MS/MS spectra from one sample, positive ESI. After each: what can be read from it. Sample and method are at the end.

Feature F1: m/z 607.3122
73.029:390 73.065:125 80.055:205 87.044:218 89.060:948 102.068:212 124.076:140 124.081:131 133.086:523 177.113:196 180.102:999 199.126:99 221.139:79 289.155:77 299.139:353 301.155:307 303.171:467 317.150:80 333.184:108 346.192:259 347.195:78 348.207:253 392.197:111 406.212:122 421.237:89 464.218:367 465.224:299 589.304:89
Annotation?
Tentative composition C33H43N4O7+. Eluted at 3.8 min.
Peak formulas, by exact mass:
- m/z 73.029 C3H5O2+
- m/z 73.065 C4H9O+
- m/z 87.044 C4H7O2+
- m/z 124.076 C7H10NO+
- m/z 180.102 C10H14NO2+
- m/z 289.155 C16H21N2O3+
- m/z 299.139 C17H19N2O3+
- m/z 301.155 C17H21N2O3+
- m/z 303.171 C17H23N2O3+
- m/z 317.150 C17H21N2O4+
- m/z 333.184 C21H23N3O+•
- m/z 346.192 C22H24N3O+
- m/z 348.207 C22H26N3O+
- m/z 392.197 C23H26N3O3+
- m/z 406.212 C24H28N3O3+
- m/z 464.218 C26H30N3O5+
- m/z 589.304 C33H41N4O6+ (loss of H2O)

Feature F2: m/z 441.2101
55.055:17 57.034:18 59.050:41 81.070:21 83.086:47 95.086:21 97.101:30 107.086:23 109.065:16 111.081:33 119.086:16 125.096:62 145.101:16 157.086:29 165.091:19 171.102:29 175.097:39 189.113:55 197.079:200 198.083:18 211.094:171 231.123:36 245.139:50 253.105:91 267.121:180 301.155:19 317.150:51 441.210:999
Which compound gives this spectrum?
Tentative composition C20H34NaO9+. Eluted at 3.8 min.
Peak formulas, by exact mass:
- m/z 55.055 C4H7+
- m/z 57.034 C3H5O+
- m/z 59.050 C3H7O+
- m/z 81.070 C6H9+
- m/z 83.086 C6H11+
- m/z 95.086 C7H11+
- m/z 97.101 C7H13+
- m/z 107.086 C8H11+
- m/z 109.065 C7H9O+
- m/z 111.081 C7H11O+
- m/z 119.086 C9H11+
- m/z 125.096 C8H13O+
- m/z 145.101 C11H13+
- m/z 157.086 C8H13O3+
- m/z 165.091 C10H13O2+
- m/z 171.102 C9H15O3+
- m/z 175.097 C8H15O4+
- m/z 189.113 C9H17O4+
- m/z 197.079 C8H14NaO4+
- m/z 211.094 C9H16NaO4+
- m/z 231.123 C11H19O5+
- m/z 245.139 C12H21O5+
- m/z 253.105 C11H18NaO5+
- m/z 267.121 C12H20NaO5+
- m/z 441.210 precursor

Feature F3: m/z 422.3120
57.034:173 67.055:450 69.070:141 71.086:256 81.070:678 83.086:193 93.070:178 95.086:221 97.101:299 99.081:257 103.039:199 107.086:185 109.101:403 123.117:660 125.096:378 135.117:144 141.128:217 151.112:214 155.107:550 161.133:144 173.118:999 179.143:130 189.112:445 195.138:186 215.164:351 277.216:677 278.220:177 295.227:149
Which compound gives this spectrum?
Probably MG 18:1;O3, C21H40O7, as [M+NH4]+. Eluted at 3.8 min.
Peak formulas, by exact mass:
- m/z 57.034 C3H5O+
- m/z 67.055 C5H7+
- m/z 69.070 C5H9+
- m/z 71.086 C5H11+
- m/z 81.070 C6H9+
- m/z 83.086 C6H11+
- m/z 93.070 C7H9+
- m/z 95.086 C7H11+
- m/z 97.101 C7H13+
- m/z 99.081 C6H11O+
- m/z 103.039 C4H7O3+
- m/z 107.086 C8H11+
- m/z 109.101 C8H13+
- m/z 123.117 C9H15+
- m/z 125.096 C8H13O+
- m/z 135.117 C10H15+
- m/z 141.128 C9H17O+
- m/z 151.112 C10H15O+
- m/z 155.107 C9H15O2+
- m/z 161.133 C12H17+
- m/z 173.118 C9H17O3+
- m/z 179.143 C12H19O+
- m/z 189.112 C9H17O4+
- m/z 195.138 C12H19O2+
- m/z 215.164 C12H23O3+
- m/z 277.216 C18H29O2+
- m/z 295.227 C18H31O3+

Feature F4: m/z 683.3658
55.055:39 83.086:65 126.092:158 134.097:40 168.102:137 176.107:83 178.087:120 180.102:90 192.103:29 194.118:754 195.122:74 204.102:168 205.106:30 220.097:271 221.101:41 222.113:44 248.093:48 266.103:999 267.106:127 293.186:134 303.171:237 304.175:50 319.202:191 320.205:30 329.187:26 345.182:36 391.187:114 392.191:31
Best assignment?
Candidate ion formulas, none certain: C36H51N4O9+ (score 0.12, explains 100%). Fragments with one fitting formula: 126.092 C7H12NO+, 83.086 C6H11+. Eluted at 3.8 min.

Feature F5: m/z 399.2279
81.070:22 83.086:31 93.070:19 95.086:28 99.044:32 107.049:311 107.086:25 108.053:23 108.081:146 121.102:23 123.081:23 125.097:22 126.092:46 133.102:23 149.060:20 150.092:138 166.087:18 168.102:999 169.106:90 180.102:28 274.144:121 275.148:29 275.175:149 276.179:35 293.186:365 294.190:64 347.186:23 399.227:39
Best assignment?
Likely formula C23H30N2O4 ([M+H]+, ion C23H31N2O4+). Eluted at 3.8 min.
Peak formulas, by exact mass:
- m/z 107.049 C7H7O+
- m/z 108.081 C7H10N+
- m/z 126.092 C7H12NO+
- m/z 150.092 C9H12NO+
- m/z 168.102 C9H14NO2+
- m/z 274.144 C16H20NO3+
- m/z 275.175 C16H23N2O2+
- m/z 293.186 C16H25N2O3+
- m/z 399.227 precursor

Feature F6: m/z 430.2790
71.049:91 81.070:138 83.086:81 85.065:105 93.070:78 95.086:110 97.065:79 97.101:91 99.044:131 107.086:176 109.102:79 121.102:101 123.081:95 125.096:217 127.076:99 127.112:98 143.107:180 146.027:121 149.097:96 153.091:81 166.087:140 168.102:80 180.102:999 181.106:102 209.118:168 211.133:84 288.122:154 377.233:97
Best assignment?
Tentative composition C22H40NO7+. This scan alone may not settle the call. Eluted at 3.8 min.
Peak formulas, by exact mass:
- m/z 71.049 C4H7O+
- m/z 81.070 C6H9+
- m/z 83.086 C6H11+
- m/z 85.065 C5H9O+
- m/z 93.070 C7H9+
- m/z 95.086 C7H11+
- m/z 97.065 C6H9O+
- m/z 97.101 C7H13+
- m/z 99.044 C5H7O2+
- m/z 107.086 C8H11+
- m/z 109.102 C8H13+
- m/z 121.102 C9H13+
- m/z 123.081 C8H11O+
- m/z 125.096 C8H13O+
- m/z 127.076 C7H11O2+
- m/z 127.112 C8H15O+
- m/z 143.107 C8H15O2+
- m/z 149.097 C10H13O+
- m/z 153.091 C9H13O2+
- m/z 166.087 C9H12NO2+
- m/z 168.102 C9H14NO2+
- m/z 180.102 C10H14NO2+
- m/z 209.118 C12H17O3+
- m/z 211.133 C12H19O3+
- m/z 377.233 C22H33O5+ (loss of 2 H2O + NH3)

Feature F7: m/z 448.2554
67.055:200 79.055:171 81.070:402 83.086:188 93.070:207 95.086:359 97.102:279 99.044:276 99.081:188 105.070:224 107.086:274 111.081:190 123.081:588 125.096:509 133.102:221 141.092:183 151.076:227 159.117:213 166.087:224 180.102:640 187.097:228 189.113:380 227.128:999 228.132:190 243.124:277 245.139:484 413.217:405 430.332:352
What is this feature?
Tentative composition C21H38NO9+. Eluted at 3.9 min.
Peak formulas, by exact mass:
- m/z 67.055 C5H7+
- m/z 79.055 C6H7+
- m/z 81.070 C6H9+
- m/z 83.086 C6H11+
- m/z 93.070 C7H9+
- m/z 95.086 C7H11+
- m/z 97.102 C7H13+
- m/z 99.044 C5H7O2+
- m/z 99.081 C6H11O+
- m/z 105.070 C8H9+
- m/z 107.086 C8H11+
- m/z 111.081 C7H11O+
- m/z 123.081 C8H11O+
- m/z 125.096 C8H13O+
- m/z 133.102 C10H13+
- m/z 141.092 C8H13O2+
- m/z 151.076 C9H11O2+
- m/z 159.117 C12H15+
- m/z 166.087 C9H12NO2+
- m/z 180.102 C10H14NO2+
- m/z 187.097 C9H15O4+
- m/z 189.113 C9H17O4+
- m/z 227.128 C12H19O4+
- m/z 243.124 C12H19O5+
- m/z 245.139 C12H21O5+
- m/z 413.217 C21H33O8+ (loss of H2O + NH3)

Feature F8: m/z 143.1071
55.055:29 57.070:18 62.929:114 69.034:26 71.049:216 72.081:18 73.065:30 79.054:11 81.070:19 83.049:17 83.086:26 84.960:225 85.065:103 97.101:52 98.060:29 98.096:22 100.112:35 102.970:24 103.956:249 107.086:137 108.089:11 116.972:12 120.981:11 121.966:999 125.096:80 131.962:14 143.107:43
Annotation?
The ion is C8H15O2+. Some main peaks are unassigned, so the spectrum may be mixed. Eluted at 3.9 min.

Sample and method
Source: Homo sapiens
Instrument: Q Exactive
Study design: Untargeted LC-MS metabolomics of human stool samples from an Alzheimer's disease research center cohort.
Material: stool
Project: U19 Stanford ADRC Samples
Repository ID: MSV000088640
